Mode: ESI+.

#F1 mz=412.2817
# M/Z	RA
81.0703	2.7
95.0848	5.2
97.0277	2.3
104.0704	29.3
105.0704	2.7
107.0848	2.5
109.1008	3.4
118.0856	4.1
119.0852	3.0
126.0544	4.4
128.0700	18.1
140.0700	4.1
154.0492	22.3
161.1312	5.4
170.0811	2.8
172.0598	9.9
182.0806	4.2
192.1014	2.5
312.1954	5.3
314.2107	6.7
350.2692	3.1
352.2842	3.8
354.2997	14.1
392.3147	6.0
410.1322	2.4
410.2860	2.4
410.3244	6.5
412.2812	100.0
By mass alone: 170.0811 C8H12NO3+, 161.1312 C12H17+, 119.0852 C9H11+, 118.0856 C5H12NO2+, 109.1008 C8H13+, 107.0848 C8H11+, 105.0704 C8H9+, 104.0704 C4H10NO2+, 95.0848 C7H11+, 81.0703 C6H9+. Candidate ion formulas, none certain: C26H38NO3+ (78% of fragment height). tR 861 s.

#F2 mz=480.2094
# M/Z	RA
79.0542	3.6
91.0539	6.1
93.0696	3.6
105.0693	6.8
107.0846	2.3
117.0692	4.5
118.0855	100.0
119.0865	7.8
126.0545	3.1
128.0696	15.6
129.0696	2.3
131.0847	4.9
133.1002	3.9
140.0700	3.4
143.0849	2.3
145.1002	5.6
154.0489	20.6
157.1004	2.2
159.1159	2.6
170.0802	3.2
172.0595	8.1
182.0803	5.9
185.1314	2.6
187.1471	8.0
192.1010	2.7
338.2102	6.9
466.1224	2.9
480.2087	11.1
By mass alone: 145.1002 C11H13+, 118.0855 C5H12NO2+, 105.0693 C8H9+, 91.0539 C7H7+. tR 877 s.

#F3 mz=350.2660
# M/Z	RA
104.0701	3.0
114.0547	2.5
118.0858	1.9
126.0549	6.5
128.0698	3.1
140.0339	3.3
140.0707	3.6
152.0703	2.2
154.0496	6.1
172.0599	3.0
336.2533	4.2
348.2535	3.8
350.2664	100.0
Composition C19H37NNaO3+; not identified further. This ion alone may not settle the call. tR 865 s.

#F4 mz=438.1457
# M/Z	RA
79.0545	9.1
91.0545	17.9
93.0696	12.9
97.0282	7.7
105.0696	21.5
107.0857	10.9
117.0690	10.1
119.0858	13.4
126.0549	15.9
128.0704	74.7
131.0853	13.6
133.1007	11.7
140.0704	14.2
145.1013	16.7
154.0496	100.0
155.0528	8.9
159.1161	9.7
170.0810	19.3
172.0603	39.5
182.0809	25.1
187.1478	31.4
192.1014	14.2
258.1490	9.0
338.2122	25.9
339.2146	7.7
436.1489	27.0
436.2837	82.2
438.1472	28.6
By mass alone: 170.0810 C8H12NO3+, 159.1161 C12H15+, 154.0496 C7H8NO3+, 145.1013 C11H13+, 140.0704 C7H10NO2+, 133.1007 C10H13+, 131.0853 C10H11+, 128.0704 C6H10NO2+, 126.0549 C6H8NO2+, 119.0858 C9H11+, 117.0690 C9H9+, 107.0857 C8H11+, 105.0696 C8H9+, 97.0282 C5H5O2+, 93.0696 C7H9+, 91.0545 C7H7+, 79.0545 C6H7+. Commonly read as 91.0545 (benzyl or tropylium), though other structures fit. tR 871 s.

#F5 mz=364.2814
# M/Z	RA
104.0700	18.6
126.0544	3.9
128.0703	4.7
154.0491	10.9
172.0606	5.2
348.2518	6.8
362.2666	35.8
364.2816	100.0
Composition C20H39NNaO3+; not identified further. This ion alone may not settle the call. tR 864 s.

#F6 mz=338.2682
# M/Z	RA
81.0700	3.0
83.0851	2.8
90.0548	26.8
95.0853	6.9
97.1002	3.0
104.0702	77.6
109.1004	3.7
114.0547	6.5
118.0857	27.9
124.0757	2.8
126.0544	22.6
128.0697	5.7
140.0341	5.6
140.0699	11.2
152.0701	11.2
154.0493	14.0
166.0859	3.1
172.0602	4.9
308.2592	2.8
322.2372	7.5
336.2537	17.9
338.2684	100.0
Tentatively CCCCCCCCCCCCCC(=O)c1c(O)c(C)n(C)c1O or a related isomer (C20H35NO3, [M+H]+). tR 862 s.
Possible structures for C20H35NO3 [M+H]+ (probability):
CCCCCCCCCCCCCC(=O)c1c(O)c(C)n(C)c1O, p=17%
something else, p=83%
Peaks:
338.2684 precursor
322.2372 C19H32NO3+ loss of CH4
154.0493 C7H8NO3+
152.0701 C8H10NO2+
140.0699 C7H10NO2+
140.0341 C6H6NO3+
128.0697 C6H10NO2+
126.0544 C6H8NO2+
118.0857 C5H12NO2+
114.0547 C5H8NO2+
109.1004 C8H13+
104.0702 C4H10NO2+
95.0853 C7H11+
90.0548 C3H8NO2+

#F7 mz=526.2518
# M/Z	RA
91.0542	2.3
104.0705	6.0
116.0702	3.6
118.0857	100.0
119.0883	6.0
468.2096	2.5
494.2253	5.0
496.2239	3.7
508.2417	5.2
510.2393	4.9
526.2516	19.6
By mass alone: 118.0857 C5H12NO2+, 104.0705 C4H10NO2+. Candidate ion formulas, none certain: C28H36N3O7+ (76% of fragment height); C32H36N3O2S+ (83% of fragment height). tR 889 s.

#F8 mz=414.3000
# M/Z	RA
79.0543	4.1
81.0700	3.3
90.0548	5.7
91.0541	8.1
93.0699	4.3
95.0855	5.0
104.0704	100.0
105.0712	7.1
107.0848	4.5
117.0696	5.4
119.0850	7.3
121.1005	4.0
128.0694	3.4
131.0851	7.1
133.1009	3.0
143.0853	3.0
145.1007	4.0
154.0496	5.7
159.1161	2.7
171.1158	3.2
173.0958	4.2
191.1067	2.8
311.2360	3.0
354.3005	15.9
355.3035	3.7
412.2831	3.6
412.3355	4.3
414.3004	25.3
Ion formula probably C26H40NO3+. This scan alone may not settle the call. tR 872 s.
Peaks:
414.3004 precursor
173.0958 C12H13O+
154.0496 C7H8NO3+
145.1007 C11H13+
131.0851 C10H11+
121.1005 C9H13+
119.0850 C9H11+
117.0696 C9H9+
107.0848 C8H11+
104.0704 C4H10NO2+
95.0855 C7H11+
93.0699 C7H9+
91.0541 C7H7+
90.0548 C3H8NO2+
79.0543 C6H7+

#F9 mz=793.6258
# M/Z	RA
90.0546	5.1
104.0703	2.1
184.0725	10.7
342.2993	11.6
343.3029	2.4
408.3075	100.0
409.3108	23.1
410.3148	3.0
Ion formula probably C44H86N2NaO8+. This ion alone may not settle the call. tR 881 s.
Peaks:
342.2993 C20H40NO3+
90.0546 C3H8NO2+

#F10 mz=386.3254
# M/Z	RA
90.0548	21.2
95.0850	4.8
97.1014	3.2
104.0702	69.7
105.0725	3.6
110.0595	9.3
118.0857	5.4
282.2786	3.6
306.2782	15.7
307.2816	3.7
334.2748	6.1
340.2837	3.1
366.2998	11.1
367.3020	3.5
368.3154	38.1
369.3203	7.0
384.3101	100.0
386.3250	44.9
Composition C22H44NO4+; not identified further. tR 857 s.
Peaks:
386.3250 precursor
368.3154 C22H42NO3+ loss of H2O
334.2748 C21H36NO2+ loss of CH8O2
306.2782 C20H36NO+ loss of C2H8O3
118.0857 C5H12NO2+
110.0595 C6H8NO+
104.0702 C4H10NO2+
95.0850 C7H11+
90.0548 C3H8NO2+

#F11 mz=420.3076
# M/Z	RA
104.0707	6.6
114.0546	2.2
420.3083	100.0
Likely formula C23H43NO4 ([M+Na]+, ion C23H43NNaO4+). Class: Carboxylic acids and derivatives. This ion alone may not settle the call. tR 868 s.
Peaks:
420.3083 precursor
114.0546 C5H8NO2+
104.0707 C4H10NO2+

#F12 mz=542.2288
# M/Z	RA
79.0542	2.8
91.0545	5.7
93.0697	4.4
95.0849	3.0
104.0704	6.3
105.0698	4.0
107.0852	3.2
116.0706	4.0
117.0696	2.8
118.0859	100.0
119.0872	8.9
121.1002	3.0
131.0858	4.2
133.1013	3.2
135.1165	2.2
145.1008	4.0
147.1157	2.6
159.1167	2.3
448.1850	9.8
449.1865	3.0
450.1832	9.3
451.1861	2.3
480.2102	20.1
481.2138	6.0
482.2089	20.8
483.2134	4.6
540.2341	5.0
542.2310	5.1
Losses from the precursor: C2H4O2 to 482.2089. By mass alone: 118.0859 C5H12NO2+, 104.0704 C4H10NO2+, 91.0545 C7H7+. Candidate ion formulas, none certain: C29H37NO7P+ (91% of fragment height). tR 873 s.

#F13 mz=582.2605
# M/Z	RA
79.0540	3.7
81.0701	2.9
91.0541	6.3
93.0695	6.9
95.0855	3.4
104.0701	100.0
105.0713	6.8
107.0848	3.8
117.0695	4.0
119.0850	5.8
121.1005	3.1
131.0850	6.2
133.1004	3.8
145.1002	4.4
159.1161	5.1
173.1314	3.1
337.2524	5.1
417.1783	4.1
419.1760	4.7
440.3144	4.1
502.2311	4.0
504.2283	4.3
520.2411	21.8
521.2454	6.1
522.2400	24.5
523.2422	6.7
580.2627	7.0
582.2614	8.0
Losses from the precursor: C2H4O2 to 522.2400. By mass alone: 159.1161 C12H15+, 131.0850 C10H11+, 119.0850 C9H11+, 104.0701 C4H10NO2+, 93.0695 C7H9+, 91.0541 C7H7+. tR 890 s.

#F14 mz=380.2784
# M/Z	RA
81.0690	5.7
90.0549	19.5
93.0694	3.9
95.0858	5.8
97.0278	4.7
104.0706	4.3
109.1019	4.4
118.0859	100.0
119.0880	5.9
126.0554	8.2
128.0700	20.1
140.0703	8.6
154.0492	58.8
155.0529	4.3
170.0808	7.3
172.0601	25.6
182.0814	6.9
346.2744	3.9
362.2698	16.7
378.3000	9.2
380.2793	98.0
Likely formula C22H37NO4 ([M+H]+, ion C22H38NO4+). tR 876 s.
Peaks:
380.2793 precursor
362.2698 C22H36NO3+ loss of H2O
182.0814 C9H12NO3+
172.0601 C7H10NO4+
170.0808 C8H12NO3+
154.0492 C7H8NO3+
140.0703 C7H10NO2+
128.0700 C6H10NO2+
126.0554 C6H8NO2+
118.0859 C5H12NO2+
104.0706 C4H10NO2+
97.0278 C5H5O2+
95.0858 C7H11+
90.0549 C3H8NO2+
81.0690 C6H9+

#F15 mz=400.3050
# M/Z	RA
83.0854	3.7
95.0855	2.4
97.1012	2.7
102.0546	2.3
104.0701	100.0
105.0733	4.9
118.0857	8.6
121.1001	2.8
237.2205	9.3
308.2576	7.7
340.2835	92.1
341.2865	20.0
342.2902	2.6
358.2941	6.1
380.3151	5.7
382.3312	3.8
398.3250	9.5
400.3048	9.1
Tentatively 2-(octadecanoylamino)butanedioic acid, CCCCCCCCCCCCCCCCCC(=O)NC(CC(=O)O)C(=O)O or a related isomer (C22H41NO5, [M+H]+). tR 886 s.
Peaks:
400.3048 precursor
358.2941 C20H40NO4+ loss of C2H2O
340.2835 C20H38NO3+ loss of C2H4O2
308.2576 C19H34NO2+ loss of C3H8O3
237.2205 C16H29O+
118.0857 C5H12NO2+
104.0701 C4H10NO2+

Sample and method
Organism or sample type: Melophlus (sponge)
Sample: extract: dichloromethane-methanol (1:1); material: frozen sponge tissue; setting: Guam; method: C18 reversed phase, positive ESI, Bruker ImpactII Qq-TOF
Title: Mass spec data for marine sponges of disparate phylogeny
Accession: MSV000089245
